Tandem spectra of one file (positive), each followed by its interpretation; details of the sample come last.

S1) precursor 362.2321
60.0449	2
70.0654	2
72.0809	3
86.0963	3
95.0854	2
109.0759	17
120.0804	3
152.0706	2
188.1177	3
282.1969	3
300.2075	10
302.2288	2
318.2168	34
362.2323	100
Best ion formula, uncertain: C21H32NO4+. Another ion of the same compound would help confirm this. Observed at 3.4 min.

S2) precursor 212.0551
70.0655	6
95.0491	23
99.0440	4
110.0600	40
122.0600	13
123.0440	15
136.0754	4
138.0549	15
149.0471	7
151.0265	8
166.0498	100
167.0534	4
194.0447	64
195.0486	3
Mass differences fit H2O to 194.0447, CH2O2 to 166.0498, C2H2O3 to 138.0549. [M+H]+ of C9H9NO5, probably DIMBOA, COc1ccc2c(c1)OC(O)C(=O)N2O. Class: Benzoxazines. (p = 0.79). Observed at 2.2 min.
Ranked candidates for C9H9NO5 [M+H]+: DIMBOA, COc1ccc2c(c1)OC(O)C(=O)N2O (0.79); other (0.21)

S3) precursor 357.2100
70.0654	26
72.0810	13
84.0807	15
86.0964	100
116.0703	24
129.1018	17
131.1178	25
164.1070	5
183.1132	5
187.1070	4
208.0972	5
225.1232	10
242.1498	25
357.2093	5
Fragments with one fitting formula: 131.1178 C6H15N2O+, 129.1018 C6H13N2O+, 116.0703 C5H10NO2+, 86.0964 C5H12N+, 70.0654 C4H8N+. Often a marker: 86.0964 (leucine or isoleucine immonium), 70.0654 (proline immonium); isomers are possible. No formula scored well. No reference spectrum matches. Observed at 0.7 min.

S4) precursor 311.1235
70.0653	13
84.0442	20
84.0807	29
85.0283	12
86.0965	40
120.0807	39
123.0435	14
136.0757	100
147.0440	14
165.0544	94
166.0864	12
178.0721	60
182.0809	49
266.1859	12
Mass differences fit C5H7NO3 to 182.0809. Tentatively Glutamyltyrosine, NC(CCC(=O)NC(Cc1ccc(O)cc1)C(=O)O)C(=O)O (C14H18N2O6, [M+H]+). Class: Carboxylic acids and derivatives. (p = 0.54). Observed at 1.2 min.
Ranked candidates for C14H18N2O6 [M+H]+: Glutamyltyrosine, NC(CCC(=O)NC(Cc1ccc(O)cc1)C(=O)O)C(=O)O (0.54); alpha-Glutamyl-Tyrosine, NC(CCC(=O)O)C(=O)NC(Cc1ccc(O)cc1)C(=O)O (0.06); tyrosylglutamic acid, NC(Cc1ccc(O)cc1)C(=O)NC(CCC(=O)O)C(=O)O (0.03); other (0.37)

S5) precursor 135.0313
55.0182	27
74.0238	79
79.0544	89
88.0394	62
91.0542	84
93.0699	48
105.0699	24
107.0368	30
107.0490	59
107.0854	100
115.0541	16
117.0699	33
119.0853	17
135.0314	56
Mass differences fit CO to 107.0368. Fragments with one fitting formula: 55.0182 C3H3O+. No formula scored well. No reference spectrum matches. Observed at 2.2 min.

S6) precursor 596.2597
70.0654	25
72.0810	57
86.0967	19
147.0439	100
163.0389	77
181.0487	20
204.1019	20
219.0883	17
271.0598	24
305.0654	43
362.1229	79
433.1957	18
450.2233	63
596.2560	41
Best ion formula, uncertain: C31H38N3O9+. (p = 0.53). Observed at 3.1 min.

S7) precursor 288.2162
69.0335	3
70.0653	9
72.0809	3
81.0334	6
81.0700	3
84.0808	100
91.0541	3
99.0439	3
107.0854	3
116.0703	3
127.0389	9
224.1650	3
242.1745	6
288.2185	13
Best ion formula, uncertain: C15H30NO4+. (p = 0.80). Observed at 2.8 min.

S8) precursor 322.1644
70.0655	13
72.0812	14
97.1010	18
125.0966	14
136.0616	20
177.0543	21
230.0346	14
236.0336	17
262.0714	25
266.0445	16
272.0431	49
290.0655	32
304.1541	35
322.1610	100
Mass differences fit H2O to 304.1541. Fragments with one fitting formula: 136.0616 C5H6N5+, 125.0966 C8H13O+, 97.1010 C7H13+, 72.0812 C4H10N+, 70.0655 C4H8N+. Often a marker: 136.0616 (protonated adenine), 70.0655 (proline immonium); isomers are possible. No formula scored well. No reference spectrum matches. Observed at 2.8 min.

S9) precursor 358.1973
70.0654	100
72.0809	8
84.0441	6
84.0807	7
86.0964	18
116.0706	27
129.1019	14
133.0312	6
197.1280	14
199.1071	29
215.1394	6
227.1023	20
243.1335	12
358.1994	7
Tentatively Ile-Glu-Pro, CCC(C)C(N)C(=O)NC(CCC(=O)O)C(=O)N1CCCC1C(=O)O or a related isomer (C16H27N3O6, [M+H]+). Class: Carboxylic acids and derivatives. (p = 0.51). Observed at 1.9 min.
Ranked candidates for C16H27N3O6 [M+H]+: Glu-Leu-Pro, CC(C)CC(NC(=O)C(N)CCC(=O)O)C(=O)N1CCCC1C(=O)O (0.09); Ile-Glu-Pro, CCC(C)C(N)C(=O)NC(CCC(=O)O)C(=O)N1CCCC1C(=O)O (0.05); Leu-Glu-Pro, CC(C)CC(N)C(=O)NC(CCC(=O)O)C(=O)N1CCCC1C(=O)O (0.04); Glu-Ile-Pro, CCC(C)C(NC(=O)C(N)CCC(=O)O)C(=O)N1CCCC1C(=O)O (0.03); other (0.79)

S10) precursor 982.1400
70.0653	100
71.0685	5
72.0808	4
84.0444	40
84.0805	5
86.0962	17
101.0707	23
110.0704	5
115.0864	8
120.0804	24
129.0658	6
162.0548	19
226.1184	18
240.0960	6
Fragments with one fitting formula: 120.0804 C8H10N+, 101.0707 C4H9N2O+, 86.0962 C5H12N+, 84.0444 C4H6NO+, 70.0653 C4H8N+. Often a marker: 120.0804 (phenylalanine immonium), 86.0962 (leucine or isoleucine immonium), 84.0444 (glutamate or glutamine fragment); isomers are possible. No formula scored well. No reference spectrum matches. Observed at 3.8 min.

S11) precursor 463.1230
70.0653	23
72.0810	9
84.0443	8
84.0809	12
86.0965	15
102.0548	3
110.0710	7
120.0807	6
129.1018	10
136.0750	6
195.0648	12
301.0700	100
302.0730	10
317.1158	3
Mass differences fit C6H10O5 to 301.0700. Fragments with one fitting formula: 129.1018 C6H13N2O+, 86.0965 C5H12N+, 84.0809 C5H10N+, 72.0810 C4H10N+, 70.0653 C4H8N+. Often a marker: 70.0653 (proline immonium); isomers are possible. No formula scored well. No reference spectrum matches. Observed at 2.6 min.

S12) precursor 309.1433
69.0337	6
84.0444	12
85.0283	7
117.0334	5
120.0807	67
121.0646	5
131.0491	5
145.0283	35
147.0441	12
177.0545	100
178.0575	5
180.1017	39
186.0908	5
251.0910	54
Mass differences fit C5H7NO3 to 180.1017. C15H21N2O5+; most likely C15H20N2O5 as [M+H]+. No structure assigned. (p = 0.72). Observed at 2.6 min.

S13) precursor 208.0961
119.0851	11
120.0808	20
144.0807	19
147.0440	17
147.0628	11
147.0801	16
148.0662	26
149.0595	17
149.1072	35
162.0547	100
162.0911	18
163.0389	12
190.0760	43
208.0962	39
Mass differences fit C2H7N to 163.0389, CH2O2 to 162.0911, C2H6O to 162.0547, CH2O2 + H2O to 144.0807. Best ion formula, uncertain: C11H14NO3+. (p = 0.84). Observed at 1.0 min.
Ranked candidates for C11H15NO4 [M+H-H2O]+: Etilevodopa, CCOC(=O)C(N)Cc1ccc(O)c(O)c1 (0.10); other (0.90)

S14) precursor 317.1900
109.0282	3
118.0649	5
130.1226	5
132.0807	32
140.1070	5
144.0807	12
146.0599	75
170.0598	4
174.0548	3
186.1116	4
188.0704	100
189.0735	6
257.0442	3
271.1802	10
No formula scored well. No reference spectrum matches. Observed at 3.8 min.

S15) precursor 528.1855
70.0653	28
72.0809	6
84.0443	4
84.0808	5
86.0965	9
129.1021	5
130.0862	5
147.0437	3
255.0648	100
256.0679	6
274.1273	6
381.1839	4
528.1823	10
Fragments with one fitting formula: 129.1021 C6H13N2O+, 86.0965 C5H12N+, 72.0809 C4H10N+, 70.0653 C4H8N+. Often a marker: 70.0653 (proline immonium); isomers are possible. No formula scored well. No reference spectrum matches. Observed at 2.8 min.

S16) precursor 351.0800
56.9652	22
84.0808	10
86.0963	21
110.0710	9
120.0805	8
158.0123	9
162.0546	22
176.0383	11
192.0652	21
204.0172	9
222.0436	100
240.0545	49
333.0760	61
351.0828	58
Fragments with one fitting formula: 120.0805 C8H10N+, 110.0710 C5H8N3+, 86.0963 C5H12N+, 84.0808 C5H10N+. Often a marker: 86.0963 (leucine or isoleucine immonium); isomers are possible. No formula scored well. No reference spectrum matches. Observed at 1.5 min.

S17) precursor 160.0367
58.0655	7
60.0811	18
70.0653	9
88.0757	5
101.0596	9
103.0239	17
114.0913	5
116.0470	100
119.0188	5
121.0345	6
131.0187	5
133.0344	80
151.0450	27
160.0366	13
Mass differences fit CO2 to 116.0470. C7H7NNaO2+; most likely C7H7NO2 as [M+Na]+. No structure assigned. Observed at 0.3 min.

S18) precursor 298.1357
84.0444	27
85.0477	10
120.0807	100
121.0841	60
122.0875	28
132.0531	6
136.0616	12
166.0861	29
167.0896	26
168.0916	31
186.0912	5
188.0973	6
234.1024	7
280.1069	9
Fragments with one fitting formula: 120.0807 C8H10N+, 84.0444 C4H6NO+. Often a marker: 120.0807 (phenylalanine immonium), 84.0444 (glutamate or glutamine fragment); isomers are possible. No formula scored well. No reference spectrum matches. Observed at 1.4 min.

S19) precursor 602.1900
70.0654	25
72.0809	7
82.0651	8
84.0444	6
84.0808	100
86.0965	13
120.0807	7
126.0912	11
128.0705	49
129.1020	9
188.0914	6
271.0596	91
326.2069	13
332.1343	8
Fragments with one fitting formula: 128.0705 C6H10NO2+, 126.0912 C7H12NO+, 86.0965 C5H12N+, 84.0808 C5H10N+, 70.0654 C4H8N+. Often a marker: 84.0808 (lysine or pipecolate immonium), 70.0654 (proline immonium); isomers are possible. No formula scored well. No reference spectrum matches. Observed at 3.2 min.

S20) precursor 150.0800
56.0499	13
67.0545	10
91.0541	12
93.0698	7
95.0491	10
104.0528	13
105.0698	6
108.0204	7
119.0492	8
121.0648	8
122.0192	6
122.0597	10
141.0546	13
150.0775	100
Best ion formula, uncertain: C6H8N5+. Observed at 1.9 min.

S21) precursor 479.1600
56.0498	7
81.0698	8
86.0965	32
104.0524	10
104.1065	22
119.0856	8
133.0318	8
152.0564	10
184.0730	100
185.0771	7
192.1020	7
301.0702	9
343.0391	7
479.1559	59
Fragments with one fitting formula: 119.0856 C9H11+, 104.1065 C5H14NO+, 86.0965 C5H12N+, 81.0698 C6H9+, 56.0498 C3H6N+. Often a marker: 104.1065 (choline); isomers are possible. No formula scored well. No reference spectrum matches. Observed at 3.8 min.

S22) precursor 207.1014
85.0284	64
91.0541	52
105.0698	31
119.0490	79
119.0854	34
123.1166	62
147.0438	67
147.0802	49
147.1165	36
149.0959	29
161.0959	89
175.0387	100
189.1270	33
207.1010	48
Mass differences fit CH2O2 to 161.0959, C2H4O2 to 147.0802. The ion is C12H15O3+. (p = 0.99). Observed at 2.8 min.

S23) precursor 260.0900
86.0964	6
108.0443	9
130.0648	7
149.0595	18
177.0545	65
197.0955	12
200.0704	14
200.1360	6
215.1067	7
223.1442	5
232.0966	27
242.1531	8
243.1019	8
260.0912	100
Best ion formula, uncertain: C14H14NO4+. (p = 0.72). Observed at 3.1 min.

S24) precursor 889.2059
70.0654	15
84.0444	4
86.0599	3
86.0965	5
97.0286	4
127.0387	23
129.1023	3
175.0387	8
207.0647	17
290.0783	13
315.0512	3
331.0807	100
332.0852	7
Fragments with one fitting formula: 127.0387 C6H7O3+, 70.0654 C4H8N+. No formula scored well. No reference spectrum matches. Observed at 3.3 min.

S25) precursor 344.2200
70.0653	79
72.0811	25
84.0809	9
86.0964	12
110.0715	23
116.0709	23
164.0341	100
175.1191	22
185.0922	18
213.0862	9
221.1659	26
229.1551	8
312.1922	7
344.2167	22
Fragments with one fitting formula: 116.0709 C5H10NO2+, 86.0964 C5H12N+, 84.0809 C5H10N+, 72.0811 C4H10N+, 70.0653 C4H8N+. Often a marker: 70.0653 (proline immonium); isomers are possible. No formula scored well. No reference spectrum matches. Observed at 1.5 min.

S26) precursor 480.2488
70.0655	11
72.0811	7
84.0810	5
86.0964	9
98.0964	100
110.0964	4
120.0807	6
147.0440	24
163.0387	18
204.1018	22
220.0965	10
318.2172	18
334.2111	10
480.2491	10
Best ion formula, uncertain: C27H34N3O5+. (p = 0.55). Observed at 2.9 min.
Ranked candidates for C27H33N3O5 [M+H]+: COc1cc2c(cc1OC)CC(=O)N(CCC(=O)Nc1cccc(OCCN3CCCC3)c1)C=C2 (0.39); other (0.61)

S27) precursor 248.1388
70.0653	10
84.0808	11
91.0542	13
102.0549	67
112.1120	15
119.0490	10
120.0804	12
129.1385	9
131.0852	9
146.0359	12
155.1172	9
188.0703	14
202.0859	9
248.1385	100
Best ion formula, uncertain: C13H18N3O2+. (p = 0.54). Observed at 2.9 min.

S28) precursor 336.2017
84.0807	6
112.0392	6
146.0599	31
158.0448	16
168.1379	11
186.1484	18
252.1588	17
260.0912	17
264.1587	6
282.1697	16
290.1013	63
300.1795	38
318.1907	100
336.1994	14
Mass differences fit H2O to 318.1907, 3 H2O to 282.1697. C15H30NO7+; most likely C15H29NO7 as [M+H]+. No structure assigned. (p = 0.74). Observed at 1.8 min.
Ranked candidates for C15H29NO7 [M+H]+: O=C(O)CCCCCCCCNCC1OC(O)(CO)C(O)C1O (0.07); O=C(O)CCCCCCCCNCC(=O)C(O)C(O)C(O)CO (in silico) (0.04); other (0.89)

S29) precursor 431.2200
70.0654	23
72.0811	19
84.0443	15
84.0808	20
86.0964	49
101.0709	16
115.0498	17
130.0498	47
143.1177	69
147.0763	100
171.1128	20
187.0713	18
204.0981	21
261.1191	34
Fragments with one fitting formula: 147.0763 C5H11N2O3+, 143.1177 C7H15N2O+, 130.0498 C5H8NO3+, 86.0964 C5H12N+, 70.0654 C4H8N+. Often a marker: 86.0964 (leucine or isoleucine immonium), 70.0654 (proline immonium); isomers are possible. No formula scored well. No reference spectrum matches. Observed at 0.5 min.

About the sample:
Source given for the study: C57BL/6N
Acquired on: Q Exactive
Extract: methanol-water (1:1)
Latitude and longitude as deposited: 42.06 N, 87.67 W
Material: control food
Time: post stress
Method: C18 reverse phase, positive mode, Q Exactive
Project: ONR Primary - Stool
